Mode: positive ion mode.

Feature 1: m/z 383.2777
strong (>30%): 121.0643 [C8H9O+] 133.0855 165.0906 [C10H13O2+] 271.1531 [C14H23O5+]
medium (5-30%): 119.0488 [C8H7O+] 147.0805 [C10H11O+] 149.0594 [C9H9O2+] 163.1114 [C11H15O+] 177.1114 191.1059 [C12H15O2+] 209.1166 [C12H17O3+] 233.1893 [C16H25O+] 277.2153 [C18H29O2+] 327.0764
[M+H]+ of C22H38O5, probably Triton X-45(n=4), CC(C)(C)CC(C)(C)c1ccc(OCCOCCOCCOCCO)cc1. Class: Benzene and substituted derivatives. (p = 0.75). Observed at 10.6 min.
Chance of each structure for C22H38O5 [M+H]+: Triton X-45(n=4), CC(C)(C)CC(C)(C)c1ccc(OCCOCCOCCOCCO)cc1 (75%) | not listed (25%)

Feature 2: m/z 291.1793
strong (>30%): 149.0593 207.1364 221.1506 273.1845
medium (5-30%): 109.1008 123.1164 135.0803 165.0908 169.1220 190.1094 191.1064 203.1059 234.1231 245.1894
Best ion formula, uncertain: C14H27O6+. This spectrum alone may not be enough to confirm it. Observed at 10.6 min.

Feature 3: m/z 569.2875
strong (>30%): 135.0801 [C9H11O+]
medium (5-30%): 107.0487 [C7H7O+] 133.0645 [C9H9O+] 173.0957 [C12H13O+] 285.1479 [C18H21O3+] 325.1790 [C21H25O3+]
weak (<5%): 95.0486 105.0694 121.0643 133.0857 147.0802 161.0959 191.1062 486.2878
Tentatively CC(C)(c1ccc(O)cc1)c1ccc(OCC(O)COc2ccc(C(C)(C)c3ccc(OCC4CO4)cc3)cc2)cc1 or a related isomer (C36H40O6, [M+H]+). Class: Benzene and substituted derivatives. (p = 0.51). Observed at 10.7 min.
Chance of each structure for C36H40O6 [M+H]+: CC1(C)c2ccc(cc2)OCC(O)COc2ccc(cc2)C(C)(C)c2ccc(cc2)OCC(O)COc2ccc1cc2 (30%) | CC(C)(c1ccc(O)cc1)c1ccc(OCC(O)COc2ccc(C(C)(C)c3ccc(OCC4CO4)cc3)cc2)cc1 (25%) | not listed (45%)

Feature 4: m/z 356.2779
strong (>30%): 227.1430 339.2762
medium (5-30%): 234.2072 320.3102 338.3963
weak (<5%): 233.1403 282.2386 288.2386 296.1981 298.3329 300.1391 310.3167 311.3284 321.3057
Best ion formula, uncertain: C20H38NO4+. A better scan would help confirm this. Much of the strong signal is not assigned to this ion. Observed at 10.7 min.

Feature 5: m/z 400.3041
strong (>30%): 121.0643 [C8H9O+] 165.0907 [C10H13O2+] 199.0724 271.1526 [C14H23O5+]
medium (5-30%): 133.0858 143.0098 177.1115 200.0755 209.1174 [C12H17O3+] 231.0777 233.1921 267.7417 277.2149 300.1632
Tentatively Triton X-45(n=4), CC(C)(C)CC(C)(C)c1ccc(OCCOCCOCCOCCO)cc1 (C22H38O5, [M+NH4]+). Class: Benzene and substituted derivatives. (p = 0.70). Observed at 10.8 min.
Chance of each structure for C22H38O5 [M+NH4]+: Triton X-45(n=4), CC(C)(C)CC(C)(C)c1ccc(OCCOCCOCCOCCO)cc1 (70%) | not listed (30%)

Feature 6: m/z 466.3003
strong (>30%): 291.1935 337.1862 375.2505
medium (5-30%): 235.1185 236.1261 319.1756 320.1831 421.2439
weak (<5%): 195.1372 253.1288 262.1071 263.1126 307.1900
No confident match or formula. Observed at 10.8 min.

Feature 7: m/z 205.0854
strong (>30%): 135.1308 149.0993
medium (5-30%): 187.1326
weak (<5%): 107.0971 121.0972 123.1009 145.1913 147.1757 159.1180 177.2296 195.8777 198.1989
Ion formula C12H13O3+; adduct and structure open. A better scan would help confirm this. Much of the strong signal is not assigned to this ion. Observed at 10.9 min.

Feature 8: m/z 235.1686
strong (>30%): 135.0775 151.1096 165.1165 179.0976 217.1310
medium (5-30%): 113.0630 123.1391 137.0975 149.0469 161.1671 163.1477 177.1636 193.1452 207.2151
Best ion formula, uncertain: C15H23O2+. A better scan would help confirm this. Much of the strong signal is not assigned to this ion. Observed at 10.9 min.

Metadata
Species: Homo sapiens
Acquired on: LTQ Orbitrap Velos
This injection: material: primary human microvascular endothelial cells; time: 0 h; method: lipidomics, positive mode, HSS T3 column, LTQ Orbitrap Velos; extract: MPLEx chloroform phase (lipids); treatment: icMERS-CoV infection
Title: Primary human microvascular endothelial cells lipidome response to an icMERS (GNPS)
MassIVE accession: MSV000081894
